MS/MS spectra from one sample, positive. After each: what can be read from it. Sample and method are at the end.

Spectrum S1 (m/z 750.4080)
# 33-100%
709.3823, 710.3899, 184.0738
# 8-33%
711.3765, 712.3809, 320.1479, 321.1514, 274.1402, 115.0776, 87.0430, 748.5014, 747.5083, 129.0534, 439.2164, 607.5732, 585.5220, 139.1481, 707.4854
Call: Fragments with one fitting formula: 139.1481 C10H19+, 87.0430 C4H7O2+. Formula: undetermined. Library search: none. Elutes at 11.6 min.

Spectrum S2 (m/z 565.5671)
# 33-100%
282.2793 [C18H36NO+], 310.3116 [C20H40NO+], 311.3156
# 8-33%
264.2679 [C18H34N+], 283.2787, 299.3055 [C18H39N2O+], 281.2963 [C18H37N2+], 309.3278 [C20H41N2+], 265.2714, 284.2848, 327.3406, 109.0989, 299.3643, 228.8787, 185.1542 [C11H21O2+], 201.1778, 551.8026, 129.0713
Call: Ion formula probably C36H73N2O2+. Elutes at 10.9 min.
Chance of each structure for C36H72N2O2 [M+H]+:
  N-[2-(hexadecanoylamino)ethyl]octadecanamide, CCCCCCCCCCCCCCCCCC(=O)NCCNC(=O)CCCCCCCCCCCCCCC (0.20)
  N-[4-(hexadecanoylamino)butyl]hexadecanamide, CCCCCCCCCCCCCCCC(=O)NCCCCNC(=O)CCCCCCCCCCCCCCC (0.08)
  something else (0.72)

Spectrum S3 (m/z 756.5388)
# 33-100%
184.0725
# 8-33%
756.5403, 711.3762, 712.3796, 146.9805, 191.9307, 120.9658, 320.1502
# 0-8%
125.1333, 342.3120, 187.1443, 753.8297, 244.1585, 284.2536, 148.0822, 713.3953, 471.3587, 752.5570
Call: Fragments with one fitting formula: 125.1333 C9H17+. Formula: undetermined. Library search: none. Elutes at 11.4 min.

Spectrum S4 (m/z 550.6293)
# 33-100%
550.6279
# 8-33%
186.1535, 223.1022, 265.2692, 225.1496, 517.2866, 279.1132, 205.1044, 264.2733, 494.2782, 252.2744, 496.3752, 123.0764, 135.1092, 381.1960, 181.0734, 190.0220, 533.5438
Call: Ion formula probably C38H80N+. Much of the strong signal is not assigned to this ion. Elutes at 11.3 min.

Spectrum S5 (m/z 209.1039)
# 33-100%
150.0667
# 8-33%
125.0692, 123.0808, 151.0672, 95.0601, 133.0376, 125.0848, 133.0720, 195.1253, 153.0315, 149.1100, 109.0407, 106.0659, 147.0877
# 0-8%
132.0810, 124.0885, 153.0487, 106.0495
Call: Fragments with one fitting formula: 132.0810 C9H10N+, 106.0659 C7H8N+, 95.0601 C5H7N2+. Ranked ion formulas (unconfirmed): C9H13N4O2+ (score 0.09, explains 59%). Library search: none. Elutes at 11.2 min.

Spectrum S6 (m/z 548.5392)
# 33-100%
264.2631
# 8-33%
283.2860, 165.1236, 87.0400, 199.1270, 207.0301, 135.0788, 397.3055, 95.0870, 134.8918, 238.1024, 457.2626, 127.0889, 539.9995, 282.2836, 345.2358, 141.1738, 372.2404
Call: Ion formula probably C36H70NO2+. Another ion of the same compound would help confirm this. Much of the strong signal is not assigned to this ion. Elutes at 11.0 min.

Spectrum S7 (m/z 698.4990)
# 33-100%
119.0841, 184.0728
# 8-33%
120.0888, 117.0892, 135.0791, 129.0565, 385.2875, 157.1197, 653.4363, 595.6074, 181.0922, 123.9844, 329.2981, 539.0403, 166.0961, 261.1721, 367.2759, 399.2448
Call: Mass differences fit C2H7N to 653.4363. Formula: undetermined. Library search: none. Elutes at 10.6 min.

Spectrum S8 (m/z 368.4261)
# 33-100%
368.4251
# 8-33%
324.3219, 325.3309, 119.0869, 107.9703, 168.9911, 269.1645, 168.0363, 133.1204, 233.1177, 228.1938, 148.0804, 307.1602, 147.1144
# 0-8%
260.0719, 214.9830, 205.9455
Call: Ion formula probably C25H54N+. A better scan would help confirm this. Elutes at 11.6 min.

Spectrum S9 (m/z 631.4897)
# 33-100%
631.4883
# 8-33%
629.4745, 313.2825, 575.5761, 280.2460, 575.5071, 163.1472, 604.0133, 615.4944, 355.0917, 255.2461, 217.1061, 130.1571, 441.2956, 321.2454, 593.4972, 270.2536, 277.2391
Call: Ion formula probably C39H67O6+. A better scan would help confirm this. Elutes at 11.6 min.

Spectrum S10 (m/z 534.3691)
# 33-100%
363.1710 [C20H28O4P+ (C11H25N lost)], 307.1065 [C16H20O4P+], 282.2791 [C18H36NO+], 419.2365 [C24H36O4P+ (C7H17N lost)]
# 8-33%
251.0480, 364.1747, 420.2320 [C23H35NO4P+ (C8H18 lost)], 283.2820, 281.2975, 299.3097, 308.1100, 475.3399, 497.2787, 460.2409, 161.0596, 198.1635, 418.9047, 421.2352
Call: Ion formula probably C31H53NO4P+. A better scan would help confirm this. Elutes at 10.4 min.

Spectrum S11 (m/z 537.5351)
# 33-100%
282.2795 [C18H36NO+]
# 8-33%
283.2821, 299.3058 [C18H39N2O+], 281.2957 [C18H37N2+]
# 0-8%
284.2888, 300.3087, 310.3107, 499.2705, 253.2590
Call: [M+H]+ of C34H68N2O2; a weak lead is N-[2-(hexadecanoylamino)ethyl]hexadecanamide, CCCCCCCCCCCCCCCC(=O)NCCNC(=O)CCCCCCCCCCCCCCC or something close to it. Class: Fatty Acyls. Elutes at 10.5 min.
Chance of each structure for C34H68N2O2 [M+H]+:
  N-[2-(hexadecanoylamino)ethyl]hexadecanamide, CCCCCCCCCCCCCCCC(=O)NCCNC(=O)CCCCCCCCCCCCCCC (0.66)
  something else (0.34)

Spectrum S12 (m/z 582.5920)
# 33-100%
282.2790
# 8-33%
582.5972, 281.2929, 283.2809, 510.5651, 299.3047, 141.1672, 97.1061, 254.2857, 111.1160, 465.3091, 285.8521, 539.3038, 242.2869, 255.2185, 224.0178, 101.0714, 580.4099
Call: Composition C36H76N3O2+; not identified further. Another ion of the same compound would help confirm this. Elutes at 10.6 min.

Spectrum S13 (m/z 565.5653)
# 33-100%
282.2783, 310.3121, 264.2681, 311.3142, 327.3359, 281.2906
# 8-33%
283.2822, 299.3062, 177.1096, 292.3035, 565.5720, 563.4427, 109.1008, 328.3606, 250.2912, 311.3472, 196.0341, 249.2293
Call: Ion formula probably C36H73N2O2+. A better scan would help confirm this. Elutes at 11.4 min.

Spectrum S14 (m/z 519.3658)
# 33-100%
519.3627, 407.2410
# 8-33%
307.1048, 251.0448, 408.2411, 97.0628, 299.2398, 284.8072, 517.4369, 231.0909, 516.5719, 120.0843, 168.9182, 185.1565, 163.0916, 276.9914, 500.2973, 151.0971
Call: Ion formula probably C29H52NaO6+. A better scan would help confirm this. Elutes at 10.5 min.

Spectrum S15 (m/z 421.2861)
# 33-100%
251.0812 [C15H11N2O2+ (C12H26 lost)], 252.0884
# 8-33%
308.1506, 149.0226, 350.2008, 224.0697 [C14H10NO2+ (C13H27N lost)], 253.0875, 150.0241
# 0-8%
351.2029 [C22H27N2O2+ (C5H10 lost)], 239.0809 [C14H11N2O2+ (C13H26 lost)], 223.0833, 348.2449, 235.0973, 251.1349, 240.0917, 178.0766, 112.0797, 238.0746
Call: Ion formula probably C27H37N2O2+. Elutes at 10.3 min.
Chance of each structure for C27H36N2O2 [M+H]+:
  CCCCC(CC)CNc1ccc(NCCC(C)C)c2c1C(=O)c1ccccc1C2=O (0.20)
  1-(2-ethylhexylamino)-4-(pentylamino)anthracene-9,10-dione, CCCCCNc1ccc(NCC(CC)CCCC)c2c1C(=O)c1ccccc1C2=O (0.17)
  something else (0.63)

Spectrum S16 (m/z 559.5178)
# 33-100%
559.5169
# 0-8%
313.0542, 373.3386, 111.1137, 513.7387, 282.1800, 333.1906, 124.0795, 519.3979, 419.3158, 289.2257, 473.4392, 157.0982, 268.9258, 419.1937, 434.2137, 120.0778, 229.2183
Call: Composition C34H68N2NaO2+; not identified further. Another ion of the same compound would help confirm this. Elutes at 10.6 min.

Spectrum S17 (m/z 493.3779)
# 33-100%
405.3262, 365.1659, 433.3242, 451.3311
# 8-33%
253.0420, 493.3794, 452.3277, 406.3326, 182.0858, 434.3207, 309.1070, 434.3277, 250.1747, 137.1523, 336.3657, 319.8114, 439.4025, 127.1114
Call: Mass differences fit C3H6 to 451.3311. Formula: undetermined. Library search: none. Elutes at 10.4 min.

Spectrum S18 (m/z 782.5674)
# 33-100%
184.0726, 101.0701, 146.9803
# 8-33%
599.5005 [C39H67O4+ (C5H14NO4P lost)], 577.5108, 724.4911 [C40H71NO8P+ (C4H10 lost)], 782.5709 [C44H81NO8P+ (precursor)], 721.4764, 102.0730, 124.0840, 575.4961, 597.4808, 600.5071, 157.1174, 133.0880, 151.1486 [C11H19+], 216.9245, 127.1541
Call: Likely the lipid PC 36:4 (C44H80NO8P, [M+H]+). Elutes at 11.2 min.

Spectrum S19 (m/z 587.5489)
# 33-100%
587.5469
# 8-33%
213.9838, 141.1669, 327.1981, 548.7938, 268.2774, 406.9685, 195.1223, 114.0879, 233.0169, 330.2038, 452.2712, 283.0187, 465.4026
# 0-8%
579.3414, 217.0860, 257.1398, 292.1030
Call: Ion formula probably C36H72N2NaO2+. Another ion of the same compound would help confirm this. Elutes at 11.4 min.

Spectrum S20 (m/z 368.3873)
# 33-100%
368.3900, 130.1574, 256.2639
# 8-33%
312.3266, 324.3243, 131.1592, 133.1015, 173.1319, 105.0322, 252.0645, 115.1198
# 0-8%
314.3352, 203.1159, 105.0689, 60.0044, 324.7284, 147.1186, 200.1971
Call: Ion formula probably C24H50NO+. Elutes at 11.0 min.

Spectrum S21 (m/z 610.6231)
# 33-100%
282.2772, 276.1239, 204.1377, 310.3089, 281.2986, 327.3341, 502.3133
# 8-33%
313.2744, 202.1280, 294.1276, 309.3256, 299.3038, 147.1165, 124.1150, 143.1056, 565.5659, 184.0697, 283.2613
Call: Mass differences fit C2H7N to 565.5659. Fragments with one fitting formula: 147.1165 C11H15+. Ranked ion formulas (unconfirmed): C38H80N3O2+ (score 0.19, explains 68%). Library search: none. Elutes at 10.5 min.

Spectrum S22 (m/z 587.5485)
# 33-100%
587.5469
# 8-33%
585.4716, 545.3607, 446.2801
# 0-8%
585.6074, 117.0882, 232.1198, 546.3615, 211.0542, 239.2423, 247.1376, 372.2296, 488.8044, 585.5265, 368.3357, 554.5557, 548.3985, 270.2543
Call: Ion formula probably C36H72N2NaO2+. Another ion of the same compound would help confirm this. Elutes at 10.7 min.

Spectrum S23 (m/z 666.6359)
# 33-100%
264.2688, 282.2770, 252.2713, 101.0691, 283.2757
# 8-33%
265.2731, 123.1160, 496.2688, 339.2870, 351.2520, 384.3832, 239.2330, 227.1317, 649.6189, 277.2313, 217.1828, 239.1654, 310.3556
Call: Likely the lipid Cer 42:1;O3 (C42H83NO4, [M+H]+). Elutes at 10.5 min.

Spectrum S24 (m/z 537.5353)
# 33-100%
282.2796 [C18H36NO+], 283.2786
# 8-33%
299.3042 [C18H39N2O+], 281.2928 [C18H37N2+], 101.0691
# 0-8%
379.8070, 78.9049, 125.1534, 265.0214, 500.4659, 270.2767 [C17H36NO+], 478.0301, 265.2706, 170.8145, 141.0628, 339.2627, 378.4640, 521.3671
Call: Likely formula C34H68N2O2 ([M+H]+, ion C34H69N2O2+). Class: Fatty Acyls. Elutes at 11.1 min.
Chance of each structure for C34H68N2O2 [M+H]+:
  N-[2-(hexadecanoylamino)ethyl]hexadecanamide, CCCCCCCCCCCCCCCC(=O)NCCNC(=O)CCCCCCCCCCCCCCC (0.38)
  2-hexyl-N-[2-(2-hexyldecanoylamino)ethyl]decanamide, CCCCCCCCC(CCCCCC)C(=O)NCCNC(=O)C(CCCCCC)CCCCCCCC (0.04)
  something else (0.58)

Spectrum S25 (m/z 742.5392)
# 33-100%
251.0904 [C13H15O5+], 269.1010
# 8-33%
184.0751, 599.5114 [C36H72O4P+ (C5H5NO4 lost)], 600.5161, 605.5658, 381.2220 [C28H29O+], 615.4966 [C39H67O5+ (C2H10NO3P lost)], 616.5029 [C35H71NO5P+ (C6H6O3 lost)], 157.1337, 257.2294, 308.1571, 184.1115 [C13H14N+], 313.2705 [C19H37O3+], 123.0411, 198.1385, 714.8672, 101.0794
Call: Ion formula probably C41H77NO8P+. Elutes at 11.2 min.

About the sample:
Organism listed for the study: Homo sapiens
Mass spectrometer: maXis
Preparation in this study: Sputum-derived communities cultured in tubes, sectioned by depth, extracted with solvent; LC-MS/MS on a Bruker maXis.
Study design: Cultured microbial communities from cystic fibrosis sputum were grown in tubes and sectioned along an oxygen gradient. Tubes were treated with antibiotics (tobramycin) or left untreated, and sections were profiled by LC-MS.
Material: sputum culture section
Title: 3D WinCF Tubes
MassIVE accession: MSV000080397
